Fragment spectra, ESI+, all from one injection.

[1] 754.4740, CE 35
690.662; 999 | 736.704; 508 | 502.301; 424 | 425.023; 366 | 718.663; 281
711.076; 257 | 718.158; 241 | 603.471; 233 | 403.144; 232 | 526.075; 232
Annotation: Best ion formula, uncertain: C40H68NO12+. This ion alone may not settle the call. Some main peaks are unassigned, so the spectrum may be mixed. Retention 97.3 min.

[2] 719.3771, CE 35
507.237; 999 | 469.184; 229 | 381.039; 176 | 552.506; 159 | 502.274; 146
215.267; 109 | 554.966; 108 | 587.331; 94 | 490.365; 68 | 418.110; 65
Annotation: Best ion formula, uncertain: C40H56NaO10+. (p = 0.51). Retention 94.9 min.

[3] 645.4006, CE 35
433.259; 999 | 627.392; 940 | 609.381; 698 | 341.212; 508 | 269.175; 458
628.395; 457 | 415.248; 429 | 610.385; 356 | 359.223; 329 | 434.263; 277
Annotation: Mass differences fit H2O to 627.392, 2 H2O to 609.381. Formula: undetermined. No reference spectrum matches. Retention 95.3 min.

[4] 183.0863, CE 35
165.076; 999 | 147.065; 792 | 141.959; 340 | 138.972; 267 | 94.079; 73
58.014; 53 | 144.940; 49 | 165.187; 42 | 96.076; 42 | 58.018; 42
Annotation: Tentatively Mannitol, OCC(O)C(O)C(O)C(O)CO or a related isomer (C6H14O6, [M+H]+). A better scan would help confirm this. (p = 0.62). Retention 94.7 min.
Peak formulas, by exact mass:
165.076 C6H13O5+ loss of H2O
147.065 C6H11O4+ loss of 2 H2O
Structure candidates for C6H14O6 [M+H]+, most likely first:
0.39 Mannitol, OCC(O)C(O)C(O)C(O)CO
0.03 3-(hydroxymethyl)pentane-1,2,3,4,5-pentol, OCC(O)C(O)(CO)C(O)CO
0.58 something else

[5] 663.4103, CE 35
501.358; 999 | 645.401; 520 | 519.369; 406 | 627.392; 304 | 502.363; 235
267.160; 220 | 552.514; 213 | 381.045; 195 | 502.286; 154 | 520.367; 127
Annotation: Mass differences fit H2O to 645.401, C6H10O5 to 501.358. Tentative formulas, best first: C38H55N4O6+ (score 0.10, explains 65%). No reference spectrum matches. Retention 95.1 min.

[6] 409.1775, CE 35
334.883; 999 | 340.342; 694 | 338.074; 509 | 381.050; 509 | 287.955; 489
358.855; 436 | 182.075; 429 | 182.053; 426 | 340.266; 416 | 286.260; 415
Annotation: The ion is C23H30KO4+. This ion alone may not settle the call. Some main peaks are unassigned, so the spectrum may be mixed. Retention 96.2 min.

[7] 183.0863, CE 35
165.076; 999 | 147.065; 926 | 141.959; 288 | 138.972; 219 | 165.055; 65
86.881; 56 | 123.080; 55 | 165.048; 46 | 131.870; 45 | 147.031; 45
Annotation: [M+H]+ of C6H14O6; probably Mannitol, OCC(O)C(O)C(O)C(O)CO or a near isomer. (p = 0.76). Retention 95.6 min.
Peak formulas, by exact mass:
165.076 C6H13O5+ loss of H2O
147.065 C6H11O4+ loss of 2 H2O
Structure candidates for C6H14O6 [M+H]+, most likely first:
0.76 Mannitol, OCC(O)C(O)C(O)C(O)CO
0.24 something else

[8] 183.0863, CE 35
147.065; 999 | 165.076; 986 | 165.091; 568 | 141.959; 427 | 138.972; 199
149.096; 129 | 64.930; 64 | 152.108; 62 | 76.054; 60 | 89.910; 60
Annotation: [M+H]+ of C6H14O6; probably Mannitol, OCC(O)C(O)C(O)C(O)CO or a near isomer. (p = 0.76). Retention 96.4 min.
Peak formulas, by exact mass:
165.076 C6H13O5+ loss of H2O
147.065 C6H11O4+ loss of 2 H2O
Structure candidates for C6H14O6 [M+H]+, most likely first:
0.76 Mannitol, OCC(O)C(O)C(O)C(O)CO
0.24 something else

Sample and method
Listed for the study as a whole: Petroselinum crispum, blank sample
MS platform: LTQ-FT (Thermo Fisher Scientific)
Sample: cultivar: Paramount; treatment: greenhouse grown, 15N labeled; tissue: shoot; organism: Petroselinum crispum
Project: LC-MS analysis of parsley
Repository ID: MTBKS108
